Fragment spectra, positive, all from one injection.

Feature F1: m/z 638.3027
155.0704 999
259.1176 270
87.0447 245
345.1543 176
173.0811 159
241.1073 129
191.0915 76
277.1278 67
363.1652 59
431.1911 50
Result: Assigned ions: 259.1176 C12H19O6+, 155.0704 C8H11O3+, 87.0447 C4H7O2+. [M+NH4]+ of C28H44O15, probably CC(O)CC(=O)OC(C)CC(=O)OC(C)CC(=O)OC(C)CC(=O)OC(C)CC(=O)OC(C)CC(=O)OC(C)CC(=O)O. Retention time: 438 s.
Structure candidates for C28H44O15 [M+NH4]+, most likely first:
CC(O)CC(=O)OC(C)CC(=O)OC(C)CC(=O)OC(C)CC(=O)OC(C)CC(=O)OC(C)CC(=O)OC(C)CC(=O)O: 0.75
none of these: 0.25

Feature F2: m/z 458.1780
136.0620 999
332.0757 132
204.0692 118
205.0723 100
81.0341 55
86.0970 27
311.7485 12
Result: Fragments: 332.0757 C12H10N7O5+, 205.0723 C9H9N4O2+, 136.0620 C5H6N5+, 81.0341 C5H5O+. Ion formula probably C20H24N7O6+. Retention time: 358 s.
Structure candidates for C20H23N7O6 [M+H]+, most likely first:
COc1ccc(CC(N)C(=O)NC2C(C(=O)O)OC(n3cnc4c(N)ncnc43)C2O)cc1: 0.46
none of these: 0.54

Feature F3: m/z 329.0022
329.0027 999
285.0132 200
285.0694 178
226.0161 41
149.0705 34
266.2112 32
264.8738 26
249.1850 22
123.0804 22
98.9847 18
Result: Ion formula C13H10N2NaO3S2+; adduct and structure open. This ion alone may not settle the call. Retention time: 424 s.

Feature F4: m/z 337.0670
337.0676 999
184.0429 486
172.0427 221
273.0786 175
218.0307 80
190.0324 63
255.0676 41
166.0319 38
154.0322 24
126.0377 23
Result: Tentatively O=C1CC(O)C2CSC(C3CSC(c4ccccc4O)=N3)N12 (C15H16N2O3S2, [M+H]+). Retention time: 425 s.
Structure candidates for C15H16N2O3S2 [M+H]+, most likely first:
O=C1CC(O)C2CSC(C3CSC(c4ccccc4O)=N3)N12: 0.56
none of these: 0.44

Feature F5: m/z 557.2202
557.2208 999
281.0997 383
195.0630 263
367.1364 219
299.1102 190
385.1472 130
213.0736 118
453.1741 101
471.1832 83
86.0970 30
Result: [M+Na]+ of C24H38O13, probably CC(O)CC(=O)OC(C)CC(=O)OC(C)CC(=O)OC(C)CC(=O)OC(C)CC(=O)OC(C)CC(=O)O. Class: Carboxylic acids and derivatives. Retention time: 426 s.
Structure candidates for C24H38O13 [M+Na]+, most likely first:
CC(O)CC(=O)OC(C)CC(=O)OC(C)CC(=O)OC(C)CC(=O)OC(C)CC(=O)OC(C)CC(=O)O: 0.79
none of these: 0.21

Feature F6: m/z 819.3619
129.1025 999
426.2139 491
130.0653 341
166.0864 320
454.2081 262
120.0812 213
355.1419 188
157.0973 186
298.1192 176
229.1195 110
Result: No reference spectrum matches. No confident formula. By mass alone: 130.0653 C9H8N+, 129.1025 C6H13N2O+, 120.0812 C8H10N+. Often a marker: 130.0653 (indole methylene), 120.0812 (phenylalanine immonium); isomers are possible. Retention time: 375 s.

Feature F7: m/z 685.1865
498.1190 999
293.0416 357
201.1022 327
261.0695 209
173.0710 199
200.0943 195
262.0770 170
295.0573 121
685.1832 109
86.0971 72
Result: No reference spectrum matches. No confident formula. By mass alone: 86.0971 C5H12N+. Retention time: 356 s.

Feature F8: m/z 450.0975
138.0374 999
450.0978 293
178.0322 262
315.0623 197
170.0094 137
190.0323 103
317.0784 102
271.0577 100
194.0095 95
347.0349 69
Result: Ion formula probably C20H24N3O3S3+. This ion alone may not settle the call. Retention time: 403 s.

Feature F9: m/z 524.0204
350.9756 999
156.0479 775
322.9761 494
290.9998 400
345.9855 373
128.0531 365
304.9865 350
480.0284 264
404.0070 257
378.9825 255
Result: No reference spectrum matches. No confident formula. Retention time: 330 s.

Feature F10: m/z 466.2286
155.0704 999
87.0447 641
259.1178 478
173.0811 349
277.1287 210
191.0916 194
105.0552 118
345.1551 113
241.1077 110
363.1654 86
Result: [M+NH4]+ of C20H32O11, probably CC(O)CC(=O)OC(C)CC(=O)OC(C)CC(=O)OC(C)CC(=O)OC(C)CC(=O)O. Class: Carboxylic acids and derivatives. Retention time: 404 s.
Structure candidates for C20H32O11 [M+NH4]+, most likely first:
CC(O)CC(=O)OC(C)CC(=O)OC(C)CC(=O)OC(C)CC(=O)OC(C)CC(=O)O: 0.74
none of these: 0.26

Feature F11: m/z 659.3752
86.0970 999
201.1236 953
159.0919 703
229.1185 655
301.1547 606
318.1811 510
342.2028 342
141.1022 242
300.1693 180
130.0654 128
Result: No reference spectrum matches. No confident formula. By mass alone: 159.0919 C10H11N2+, 130.0654 C9H8N+, 86.0970 C5H12N+. Often a marker: 159.0919 (tryptophan immonium), 86.0970 (leucine or isoleucine immonium); isomers are possible. Retention time: 361 s.

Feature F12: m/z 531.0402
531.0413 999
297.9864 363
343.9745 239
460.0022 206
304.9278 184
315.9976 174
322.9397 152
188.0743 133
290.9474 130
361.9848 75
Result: Likely inorganic or metal-containing ion. Retention time: 364 s.

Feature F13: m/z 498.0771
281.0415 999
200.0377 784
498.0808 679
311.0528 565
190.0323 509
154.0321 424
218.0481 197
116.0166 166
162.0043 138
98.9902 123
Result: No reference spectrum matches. No confident formula. Retention time: 361 s.

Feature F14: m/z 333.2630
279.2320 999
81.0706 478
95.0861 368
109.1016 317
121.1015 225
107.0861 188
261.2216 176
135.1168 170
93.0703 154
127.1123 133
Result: Likely formula C18H36O5 ([M+H]+, ion C18H37O5+). Class: Fatty Acyls. Retention time: 439 s.
Structure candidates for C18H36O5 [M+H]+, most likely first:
9,11,12-trihydroxyoctadecanoic acid, CCCCCCC(O)C(O)CC(O)CCCCCCCC(=O)O: 0.09
10,11,12-trihydroxyoctadecanoic acid, CCCCCCC(O)C(O)C(O)CCCCCCCCC(=O)O: 0.06
9,10,12-trihydroxyoctadecanoic acid, CCCCCCC(O)CC(O)C(O)CCCCCCCC(=O)O: 0.05
none of these: 0.80

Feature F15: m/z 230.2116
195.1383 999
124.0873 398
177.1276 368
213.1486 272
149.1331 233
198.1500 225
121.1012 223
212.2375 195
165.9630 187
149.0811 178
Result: Ion formula C13H28NO2+; adduct and structure open. Retention time: 412 s.

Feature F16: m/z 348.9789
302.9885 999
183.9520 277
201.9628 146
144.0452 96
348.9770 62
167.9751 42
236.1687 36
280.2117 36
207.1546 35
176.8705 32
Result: Likely inorganic or metal-containing ion. Retention time: 394 s.

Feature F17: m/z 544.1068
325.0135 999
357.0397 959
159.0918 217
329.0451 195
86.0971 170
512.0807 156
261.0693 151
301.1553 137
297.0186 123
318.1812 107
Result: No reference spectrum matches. No confident formula. Losses from the precursor: CH4O to 512.0807. By mass alone: 159.0918 C10H11N2+, 86.0971 C5H12N+. Often a marker: 159.0918 (tryptophan immonium), 86.0971 (leucine or isoleucine immonium); isomers are possible. Retention time: 346 s.

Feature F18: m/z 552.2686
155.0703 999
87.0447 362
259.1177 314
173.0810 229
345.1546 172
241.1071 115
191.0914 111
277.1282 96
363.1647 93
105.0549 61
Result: Assigned ions: 259.1177 C12H19O6+, 173.0810 C8H13O4+, 155.0703 C8H11O3+, 87.0447 C4H7O2+. [M+NH4]+ of C24H38O13, probably CC(O)CC(=O)OC(C)CC(=O)OC(C)CC(=O)OC(C)CC(=O)OC(C)CC(=O)OC(C)CC(=O)O. Retention time: 428 s.
Structure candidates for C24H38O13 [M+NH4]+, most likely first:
CC(O)CC(=O)OC(C)CC(=O)OC(C)CC(=O)OC(C)CC(=O)OC(C)CC(=O)OC(C)CC(=O)O: 0.76
none of these: 0.24

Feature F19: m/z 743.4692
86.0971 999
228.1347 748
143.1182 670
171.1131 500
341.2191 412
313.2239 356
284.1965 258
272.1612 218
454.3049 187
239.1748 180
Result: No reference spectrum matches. No confident formula. By mass alone: 143.1182 C7H15N2O+, 86.0971 C5H12N+. Often a marker: 86.0971 (leucine or isoleucine immonium); isomers are possible. Retention time: 336 s.

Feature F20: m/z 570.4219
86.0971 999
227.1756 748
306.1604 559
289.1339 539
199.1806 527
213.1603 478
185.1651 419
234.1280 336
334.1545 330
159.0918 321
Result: Ion formula probably C29H56N5O6+. Retention time: 349 s.

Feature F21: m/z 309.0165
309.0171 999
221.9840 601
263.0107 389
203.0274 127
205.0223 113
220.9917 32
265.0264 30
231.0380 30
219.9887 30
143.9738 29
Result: Ion formula probably C13H11N2O3S2+. What was isolated is the M+2 isotope of that ion. Retention time: 427 s.

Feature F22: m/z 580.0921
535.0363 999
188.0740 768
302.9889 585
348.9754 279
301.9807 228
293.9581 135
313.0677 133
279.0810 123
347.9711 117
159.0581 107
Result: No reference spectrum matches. No confident formula. Losses from the precursor: C2H7N to 535.0363. Retention time: 398 s.

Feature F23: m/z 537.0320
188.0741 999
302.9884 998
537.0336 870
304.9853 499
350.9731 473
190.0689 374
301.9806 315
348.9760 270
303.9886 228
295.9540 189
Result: Likely inorganic or metal-containing ion. Retention time: 395 s.

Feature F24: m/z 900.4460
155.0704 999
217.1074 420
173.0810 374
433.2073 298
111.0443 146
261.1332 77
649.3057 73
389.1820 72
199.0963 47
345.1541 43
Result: Likely formula C40H66O21 ([M+NH4]+, ion C40H70NO21+). Retention time: 433 s.

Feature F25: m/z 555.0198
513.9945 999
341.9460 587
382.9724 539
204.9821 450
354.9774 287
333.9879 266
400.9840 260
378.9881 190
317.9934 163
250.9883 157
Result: Likely inorganic or metal-containing ion. Retention time: 358 s.

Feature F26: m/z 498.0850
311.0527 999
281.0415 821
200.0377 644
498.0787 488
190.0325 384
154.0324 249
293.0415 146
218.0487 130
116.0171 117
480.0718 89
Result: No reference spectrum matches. Candidate ion formulas, none certain: C24H25BrN3O2S+ 0.17. Retention time: 363 s.

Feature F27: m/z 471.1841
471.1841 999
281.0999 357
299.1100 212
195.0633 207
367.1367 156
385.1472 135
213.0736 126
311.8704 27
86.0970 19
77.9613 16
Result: Main product ions: 385.1472 C16H26NaO9+, 367.1367 C16H24NaO8+, 299.1100 C12H20NaO7+, 281.0999 C12H18NaO6+, 213.0736 C8H14NaO5+, 195.0633 C8H12NaO4+. [M+Na]+ of C20H32O11, probably CC(O)CC(=O)OC(C)CC(=O)OC(C)CC(=O)OC(C)CC(=O)OC(C)CC(=O)O. Class: Carboxylic acids and derivatives. Retention time: 404 s.
Structure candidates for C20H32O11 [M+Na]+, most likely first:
CC(O)CC(=O)OC(C)CC(=O)OC(C)CC(=O)OC(C)CC(=O)OC(C)CC(=O)O: 0.78
none of these: 0.22

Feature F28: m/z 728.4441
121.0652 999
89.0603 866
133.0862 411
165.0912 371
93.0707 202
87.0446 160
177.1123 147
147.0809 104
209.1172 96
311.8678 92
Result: Tentatively OCCOCCOCCOCCOCCOCCOCCOCCOCCOCCOCCOCCOCCOCCOc1ccccc1 (C34H62O15, [M+NH4]+). Class: Phenol ethers. Retention time: 401 s.
Structure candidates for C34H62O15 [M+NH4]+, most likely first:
OCCOCCOCCOCCOCCOCCOCCOCCOCCOCCOCCOCCOCCOCCOc1ccccc1: 0.63
none of these: 0.37

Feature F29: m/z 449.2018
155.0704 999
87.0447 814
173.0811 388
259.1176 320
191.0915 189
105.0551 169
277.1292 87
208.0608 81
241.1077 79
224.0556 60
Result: Tentatively CC(O)CC(=O)OC(C)CC(=O)OC(C)CC(=O)OC(C)CC(=O)OC(C)CC(=O)O (C20H32O11, [M+H]+). Class: Carboxylic acids and derivatives. Retention time: 405 s.
Structure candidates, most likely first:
CC(O)CC(=O)OC(C)CC(=O)OC(C)CC(=O)OC(C)CC(=O)OC(C)CC(=O)O as [M+H]+: 0.52
CC(O)CC(=O)OC(C)CC(=O)OCC(OC(=O)CC(C)OC(=O)CC(C)O)C(O)CO as [M+H-H2O]+: 0.06
CC(O)CC(=O)OC(C)CC(=O)OCC(O)C(O)COC(=O)CC(C)OC(=O)CC(C)O as [M+H-H2O]+: 0.05
CC(O)CC(=O)OC(C)CC(=O)OC(CO)C(CO)OC(=O)CC(C)OC(=O)CC(C)O as [M+H-H2O]+: 0.05
CC(O)CC(=O)OCC(OC(=O)CC(C)O)C(COC(=O)CC(C)O)OC(=O)CC(C)O as [M+H-H2O]+: 0.04
none of these: 0.28

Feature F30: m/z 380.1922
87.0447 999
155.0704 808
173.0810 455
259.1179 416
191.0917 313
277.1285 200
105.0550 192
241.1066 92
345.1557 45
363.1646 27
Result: [M+NH4]+ of C16H26O9, probably CC(O)CC(=O)OC(C)CC(=O)OC(C)CC(=O)OC(C)CC(=O)O. Class: Carboxylic acids and derivatives. Retention time: 371 s.
Structure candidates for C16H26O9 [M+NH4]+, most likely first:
CC(O)CC(=O)OC(C)CC(=O)OC(C)CC(=O)OC(C)CC(=O)O: 0.71
none of these: 0.29

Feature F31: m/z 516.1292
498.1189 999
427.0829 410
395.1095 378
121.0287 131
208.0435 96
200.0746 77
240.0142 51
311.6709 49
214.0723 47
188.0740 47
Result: Likely formula C21H29N3O6S3 ([M+H]+, ion C21H30N3O6S3+). Class: Carboxylic acids and derivatives. Retention time: 364 s.

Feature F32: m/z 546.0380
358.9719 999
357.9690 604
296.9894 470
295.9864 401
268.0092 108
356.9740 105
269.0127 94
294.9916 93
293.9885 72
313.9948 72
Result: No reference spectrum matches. Candidate ion formulas, none certain: C20H20NO13S2+ 0.11. Retention time: 351 s.

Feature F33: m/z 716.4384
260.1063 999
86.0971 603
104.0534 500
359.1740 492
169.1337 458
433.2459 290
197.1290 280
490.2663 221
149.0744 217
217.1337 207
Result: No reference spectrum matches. No confident formula. By mass alone: 86.0971 C5H12N+. Often a marker: 86.0971 (leucine or isoleucine immonium); isomers are possible. Retention time: 340 s.

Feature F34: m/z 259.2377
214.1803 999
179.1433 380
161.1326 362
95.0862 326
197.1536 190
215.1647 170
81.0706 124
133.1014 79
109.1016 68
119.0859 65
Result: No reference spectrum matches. Candidate ion formulas, none certain: C14H31N2O2+ 0.10. Losses from the precursor: C2H7N to 214.1803. Retention time: 411 s.

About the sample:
Sample origin: Escherichia coli
Mass spectrometer: Q Exactive
Study design: Benchmarking of a chelomics approach (post-column metal infusion to detect metal-binding compounds) against native metabolomics. Tested on E. coli Nissle culture extracts with domoic acid and on purified siderophore and domoic acid standards.
Treatment: domoic acid
Strain: Nissle
Method: with iron addition
Material: culture extract
Title: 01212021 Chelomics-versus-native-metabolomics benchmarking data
